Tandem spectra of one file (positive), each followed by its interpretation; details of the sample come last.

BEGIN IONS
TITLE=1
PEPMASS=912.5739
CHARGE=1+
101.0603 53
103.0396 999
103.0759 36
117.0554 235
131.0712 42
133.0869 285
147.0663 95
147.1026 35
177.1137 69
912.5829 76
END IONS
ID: Fragments with one fitting formula: 103.0396 C4H7O3+, 101.0603 C5H9O2+. RT = 399 s

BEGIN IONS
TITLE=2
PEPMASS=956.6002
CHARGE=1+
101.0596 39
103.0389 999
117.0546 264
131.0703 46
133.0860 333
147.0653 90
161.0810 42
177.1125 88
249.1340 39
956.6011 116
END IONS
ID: Fragments with one fitting formula: 147.0653 C6H11O4+, 133.0860 C6H13O3+, 117.0546 C5H9O3+, 103.0389 C4H7O3+. Possible markers: 133.0860 (polyethylene glycol unit). RT = 401 s

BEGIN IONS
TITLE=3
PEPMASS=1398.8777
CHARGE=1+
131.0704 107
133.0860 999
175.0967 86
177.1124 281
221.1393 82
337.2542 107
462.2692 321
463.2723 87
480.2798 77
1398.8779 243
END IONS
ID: Fragments with one fitting formula: 133.0860 C6H13O3+, 131.0704 C6H11O3+. Possible markers: 133.0860 (polyethylene glycol unit). RT = 391 s

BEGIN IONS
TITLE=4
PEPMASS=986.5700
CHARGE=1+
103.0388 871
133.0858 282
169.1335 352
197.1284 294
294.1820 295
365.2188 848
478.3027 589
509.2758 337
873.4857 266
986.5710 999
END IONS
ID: Fragments with one fitting formula: 169.1335 C9H17N2O+, 133.0858 C6H13O3+, 103.0388 C4H7O3+. Possible markers: 133.0858 (polyethylene glycol unit). RT = 391 s

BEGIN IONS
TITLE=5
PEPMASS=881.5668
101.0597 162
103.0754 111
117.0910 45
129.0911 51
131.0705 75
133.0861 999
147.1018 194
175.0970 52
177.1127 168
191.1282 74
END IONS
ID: Fragments with one fitting formula: 147.1018 C7H15O3+, 133.0861 C6H13O3+, 131.0705 C6H11O3+, 129.0911 C7H13O2+, 103.0754 C5H11O2+, 101.0597 C5H9O2+. Possible markers: 133.0861 (polyethylene glycol unit). RT = 391 s

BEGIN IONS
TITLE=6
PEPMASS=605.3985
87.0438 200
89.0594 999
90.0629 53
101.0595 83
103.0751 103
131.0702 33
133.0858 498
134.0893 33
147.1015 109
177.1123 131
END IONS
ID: Fragments with one fitting formula: 147.1015 C7H15O3+, 133.0858 C6H13O3+, 101.0595 C5H9O2+, 89.0594 C4H9O2+, 87.0438 C4H7O2+. Possible markers: 133.0858 (polyethylene glycol unit), 89.0594 (polyethylene glycol unit). RT = 397 s

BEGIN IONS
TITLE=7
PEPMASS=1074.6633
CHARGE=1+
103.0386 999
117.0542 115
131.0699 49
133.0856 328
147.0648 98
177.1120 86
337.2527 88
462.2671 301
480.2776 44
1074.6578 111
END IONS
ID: Fragments with one fitting formula: 117.0542 C5H9O3+, 103.0386 C4H7O3+. RT = 390 s

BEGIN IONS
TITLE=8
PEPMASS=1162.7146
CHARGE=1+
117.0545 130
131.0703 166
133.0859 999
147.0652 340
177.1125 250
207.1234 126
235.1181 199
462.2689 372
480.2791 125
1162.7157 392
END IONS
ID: Fragments with one fitting formula: 133.0859 C6H13O3+, 131.0703 C6H11O3+, 117.0545 C5H9O3+. Possible markers: 133.0859 (polyethylene glycol unit). RT = 397 s

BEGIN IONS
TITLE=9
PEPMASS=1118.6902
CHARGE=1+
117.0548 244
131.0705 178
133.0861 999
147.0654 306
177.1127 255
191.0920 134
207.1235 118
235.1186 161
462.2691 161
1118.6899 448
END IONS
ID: Fragments with one fitting formula: 147.0654 C6H11O4+, 133.0861 C6H13O3+, 131.0705 C6H11O3+, 117.0548 C5H9O3+. Possible markers: 133.0861 (polyethylene glycol unit). RT = 394 s

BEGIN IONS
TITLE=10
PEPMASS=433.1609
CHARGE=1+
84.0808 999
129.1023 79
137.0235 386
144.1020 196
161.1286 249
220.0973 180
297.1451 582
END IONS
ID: Likely methyl (2S)-2,6-bis[(2,3-dihydroxybenzoyl)amino]hexanoate, COC(=O)C(CCCCNC(=O)c1cccc(O)c1O)NC(=O)c1cccc(O)c1O (C21H24N2O8, [M+H]+). Class: Benzene and substituted derivatives. RT = 394 s.
Fragment ions: 84.0808 C5H10N+; 129.1023 C6H13N2O+; 137.0235 C7H5O3+ (*C(=O)c1cccc(O)c1O); 144.1020 C7H14NO2+; 161.1286 C7H17N2O2+; 220.0973 C12H14NO3+; 297.1451 C14H21N2O5+
Ranked candidates for C21H24N2O8 [M+H]+: methyl (2S)-2,6-bis[(2,3-dihydroxybenzoyl)amino]hexanoate, COC(=O)C(CCCCNC(=O)c1cccc(O)c1O)NC(=O)c1cccc(O)c1O (0.74); methyl 2,6-bis[(3,4-dihydroxybenzoyl)amino]hexanoate, COC(=O)C(CCCCNC(=O)c1ccc(O)c(O)c1)NC(=O)c1ccc(O)c(O)c1 (0.04); none of these (0.22)

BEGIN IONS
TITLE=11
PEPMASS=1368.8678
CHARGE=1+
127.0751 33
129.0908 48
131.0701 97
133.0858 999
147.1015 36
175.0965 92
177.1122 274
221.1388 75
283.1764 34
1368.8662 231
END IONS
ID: Fragments with one fitting formula: 133.0858 C6H13O3+, 131.0701 C6H11O3+. Possible markers: 133.0858 (polyethylene glycol unit). RT = 403 s

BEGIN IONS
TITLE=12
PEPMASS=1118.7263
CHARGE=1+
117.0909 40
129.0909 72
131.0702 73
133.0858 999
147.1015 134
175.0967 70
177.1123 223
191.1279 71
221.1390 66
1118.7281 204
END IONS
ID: Fragments with one fitting formula: 147.1015 C7H15O3+, 133.0858 C6H13O3+, 131.0702 C6H11O3+, 129.0909 C7H13O2+. Possible markers: 133.0858 (polyethylene glycol unit). RT = 405 s

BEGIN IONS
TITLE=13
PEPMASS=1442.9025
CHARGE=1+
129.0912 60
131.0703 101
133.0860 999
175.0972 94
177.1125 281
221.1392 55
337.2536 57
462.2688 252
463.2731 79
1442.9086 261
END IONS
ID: Fragments with one fitting formula: 133.0860 C6H13O3+, 131.0703 C6H11O3+, 129.0912 C7H13O2+. Possible markers: 133.0860 (polyethylene glycol unit). RT = 395 s

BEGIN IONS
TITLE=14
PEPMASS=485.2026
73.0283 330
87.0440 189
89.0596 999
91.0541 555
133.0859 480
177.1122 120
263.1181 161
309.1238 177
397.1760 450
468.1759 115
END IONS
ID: Best ion formula, uncertain: C24H29N4O7+. Another ion of the same compound would help confirm this. RT = 406 s.
Fragment ions: 73.0283 C3H5O2+; 87.0440 C4H7O2+; 91.0541 C7H7+; 263.1181 C17H15N2O+; 309.1238 C18H17N2O3+; 397.1760 C22H25N2O5+ (C2H4N2O2 lost); 468.1759 C24H26N3O7+ (NH3 lost)

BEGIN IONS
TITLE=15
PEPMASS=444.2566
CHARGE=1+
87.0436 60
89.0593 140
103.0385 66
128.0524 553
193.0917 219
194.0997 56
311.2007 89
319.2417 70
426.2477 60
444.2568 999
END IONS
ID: Candidate ion formulas, none certain: C26H38NO3S+ (score 0.89, explains 92%). Assuming C26H38NO3S+: peaks explained: 426.2477 C26H36NO2S+, 319.2417 C24H31+, 311.2007 C21H27O2+, 194.0997 C11H16NS+, 128.0524 C6H10NS+, 103.0385 C4H7O3+, 87.0436 C4H7O2+. RT = 395 s

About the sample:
Sample origin: Burkholderia
MS platform: Orbitrap ID-X
Preparation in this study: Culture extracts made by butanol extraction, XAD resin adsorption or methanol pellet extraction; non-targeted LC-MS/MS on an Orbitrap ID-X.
Extract: XAD resin
Medium: 2S4G
Method: Orbitrap ID-X LC-MS/MS
Study: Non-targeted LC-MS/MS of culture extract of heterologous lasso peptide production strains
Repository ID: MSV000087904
